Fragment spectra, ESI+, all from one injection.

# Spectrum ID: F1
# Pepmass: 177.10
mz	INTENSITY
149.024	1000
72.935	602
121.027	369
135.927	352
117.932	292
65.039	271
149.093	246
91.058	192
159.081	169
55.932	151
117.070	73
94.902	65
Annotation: Small ions: 149.093 C5H13N2O3+. It comes off at 5.0 min.

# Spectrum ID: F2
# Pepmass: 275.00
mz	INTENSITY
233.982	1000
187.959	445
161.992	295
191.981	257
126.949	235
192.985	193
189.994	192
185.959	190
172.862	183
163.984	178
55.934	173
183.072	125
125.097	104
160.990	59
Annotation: Reads as inorganic or metal-containing ion. This scan alone may not settle the call. Confidence 0.78. It comes off at 5.0 min.

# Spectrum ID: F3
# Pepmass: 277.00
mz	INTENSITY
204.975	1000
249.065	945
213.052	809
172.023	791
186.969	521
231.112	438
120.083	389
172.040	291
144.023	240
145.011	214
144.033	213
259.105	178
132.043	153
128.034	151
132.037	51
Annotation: Reads as inorganic or metal-containing ion. This scan alone may not settle the call. Confidence 0.78. It comes off at 5.0 min.

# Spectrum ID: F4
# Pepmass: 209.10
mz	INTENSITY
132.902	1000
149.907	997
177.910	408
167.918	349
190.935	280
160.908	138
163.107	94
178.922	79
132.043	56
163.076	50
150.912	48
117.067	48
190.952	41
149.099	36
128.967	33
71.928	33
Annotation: Reads as inorganic or metal-containing ion. Confidence 0.80. It comes off at 5.0 min.

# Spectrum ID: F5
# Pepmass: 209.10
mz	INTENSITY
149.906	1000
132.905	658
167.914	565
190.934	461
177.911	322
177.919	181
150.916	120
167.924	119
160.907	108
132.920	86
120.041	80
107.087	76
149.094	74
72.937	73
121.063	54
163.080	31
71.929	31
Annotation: Reads as inorganic or metal-containing ion. Confidence 0.80. It comes off at 5.0 min.

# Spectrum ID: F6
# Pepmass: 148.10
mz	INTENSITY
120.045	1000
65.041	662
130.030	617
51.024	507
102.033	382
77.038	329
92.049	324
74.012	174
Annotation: Reads as inorganic or metal-containing ion. This scan alone may not settle the call. Confidence 0.78. It comes off at 5.0 min.

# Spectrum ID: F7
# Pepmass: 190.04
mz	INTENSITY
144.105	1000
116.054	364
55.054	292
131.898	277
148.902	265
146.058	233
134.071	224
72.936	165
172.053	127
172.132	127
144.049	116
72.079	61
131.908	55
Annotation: Reads as inorganic or metal-containing ion. This scan alone may not settle the call. Confidence 0.78. It comes off at 5.0 min.

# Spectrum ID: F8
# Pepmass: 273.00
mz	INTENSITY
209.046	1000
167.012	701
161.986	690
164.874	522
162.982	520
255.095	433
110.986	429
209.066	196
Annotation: Reads as inorganic or metal-containing ion. This scan alone may not settle the call. Confidence 0.78. It comes off at 5.0 min.

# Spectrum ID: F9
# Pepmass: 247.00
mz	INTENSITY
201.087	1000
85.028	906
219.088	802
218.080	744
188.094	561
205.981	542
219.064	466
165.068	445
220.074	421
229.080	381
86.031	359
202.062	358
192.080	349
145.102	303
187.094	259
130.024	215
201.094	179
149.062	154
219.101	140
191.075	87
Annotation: Reads as inorganic or metal-containing ion. This scan alone may not settle the call. Confidence 0.78. It comes off at 5.0 min.

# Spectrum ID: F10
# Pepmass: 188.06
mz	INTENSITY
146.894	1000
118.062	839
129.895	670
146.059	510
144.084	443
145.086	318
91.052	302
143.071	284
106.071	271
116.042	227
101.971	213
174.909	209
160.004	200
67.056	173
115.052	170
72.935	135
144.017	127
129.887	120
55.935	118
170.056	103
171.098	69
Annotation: Reads as inorganic or metal-containing ion. This scan alone may not settle the call. Confidence 0.78. It comes off at 5.0 min.

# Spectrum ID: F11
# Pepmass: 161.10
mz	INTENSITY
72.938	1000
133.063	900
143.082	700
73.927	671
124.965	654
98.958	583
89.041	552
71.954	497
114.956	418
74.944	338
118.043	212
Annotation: Reads as inorganic or metal-containing ion. This scan alone may not settle the call. Confidence 0.78. It comes off at 5.0 min.

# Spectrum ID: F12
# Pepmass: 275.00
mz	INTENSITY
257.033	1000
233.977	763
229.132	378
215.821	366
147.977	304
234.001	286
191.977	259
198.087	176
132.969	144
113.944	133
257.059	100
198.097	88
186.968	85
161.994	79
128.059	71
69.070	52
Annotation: Reads as inorganic or metal-containing ion. This scan alone may not settle the call. Confidence 0.78. It comes off at 5.0 min.

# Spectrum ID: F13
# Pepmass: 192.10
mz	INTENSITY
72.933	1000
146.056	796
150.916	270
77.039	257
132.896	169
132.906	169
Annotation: Reads as inorganic or metal-containing ion. This scan alone may not settle the call. Confidence 0.78. It comes off at 5.0 min.

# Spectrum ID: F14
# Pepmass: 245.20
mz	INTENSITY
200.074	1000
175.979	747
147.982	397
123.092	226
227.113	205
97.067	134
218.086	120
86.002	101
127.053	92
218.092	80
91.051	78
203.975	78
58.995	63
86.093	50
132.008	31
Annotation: Reads as inorganic or metal-containing ion. This scan alone may not settle the call. Confidence 0.78. It comes off at 5.0 min.

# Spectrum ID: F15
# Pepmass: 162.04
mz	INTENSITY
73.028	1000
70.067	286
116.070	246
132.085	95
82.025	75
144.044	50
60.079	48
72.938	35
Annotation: Small ions: 73.028 C3H5O2+. It comes off at 5.0 min.

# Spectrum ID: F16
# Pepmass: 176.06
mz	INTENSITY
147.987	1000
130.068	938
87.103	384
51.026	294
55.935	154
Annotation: Reads as inorganic or metal-containing ion. This scan alone may not settle the call. Confidence 0.78. It comes off at 5.0 min.

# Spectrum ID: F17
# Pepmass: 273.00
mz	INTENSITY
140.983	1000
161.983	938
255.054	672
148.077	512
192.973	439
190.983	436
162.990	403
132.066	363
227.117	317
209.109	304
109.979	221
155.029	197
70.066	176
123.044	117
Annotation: Reads as inorganic or metal-containing ion. This scan alone may not settle the call. Confidence 0.78. It comes off at 5.0 min.

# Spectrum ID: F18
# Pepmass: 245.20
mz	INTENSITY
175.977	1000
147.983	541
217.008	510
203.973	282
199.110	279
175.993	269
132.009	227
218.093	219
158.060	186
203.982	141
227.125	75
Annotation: Reads as inorganic or metal-containing ion. Confidence 0.80. It comes off at 5.0 min.

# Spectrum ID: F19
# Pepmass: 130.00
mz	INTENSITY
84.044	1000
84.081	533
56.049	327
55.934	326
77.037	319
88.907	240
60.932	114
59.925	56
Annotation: Reads as inorganic or metal-containing ion. This scan alone may not settle the call. Confidence 0.78. It comes off at 5.0 min.

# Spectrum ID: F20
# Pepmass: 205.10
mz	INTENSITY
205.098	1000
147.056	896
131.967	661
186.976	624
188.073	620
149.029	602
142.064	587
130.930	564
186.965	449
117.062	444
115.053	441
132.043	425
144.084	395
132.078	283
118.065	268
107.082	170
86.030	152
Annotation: Small ions: 107.082 C3H11N2O2+. It comes off at 5.0 min.

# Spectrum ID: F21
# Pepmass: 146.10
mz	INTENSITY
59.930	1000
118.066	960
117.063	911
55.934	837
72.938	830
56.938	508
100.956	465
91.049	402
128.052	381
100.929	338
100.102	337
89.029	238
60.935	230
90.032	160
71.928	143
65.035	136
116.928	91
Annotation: Reads as inorganic or metal-containing ion. This scan alone may not settle the call. Confidence 0.78. It comes off at 5.0 min.

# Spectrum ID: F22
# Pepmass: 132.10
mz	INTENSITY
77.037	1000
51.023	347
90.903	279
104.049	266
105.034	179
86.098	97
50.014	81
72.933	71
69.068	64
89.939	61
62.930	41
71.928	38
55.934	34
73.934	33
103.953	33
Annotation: No confident match or formula. The spectrum may be mixed. It comes off at 5.0 min.

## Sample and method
Organism or sample type: Mus musculus
Mass spectrometer: ABI Sciex 5600 TripleTOF
Study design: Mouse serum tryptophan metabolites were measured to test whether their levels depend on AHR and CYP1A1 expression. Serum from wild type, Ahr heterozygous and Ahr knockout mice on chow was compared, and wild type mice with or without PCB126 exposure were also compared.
Genotype: Ahr heterozygous (Ahr+/-)
Treatment: none (chow diet)
Material: serum
Sample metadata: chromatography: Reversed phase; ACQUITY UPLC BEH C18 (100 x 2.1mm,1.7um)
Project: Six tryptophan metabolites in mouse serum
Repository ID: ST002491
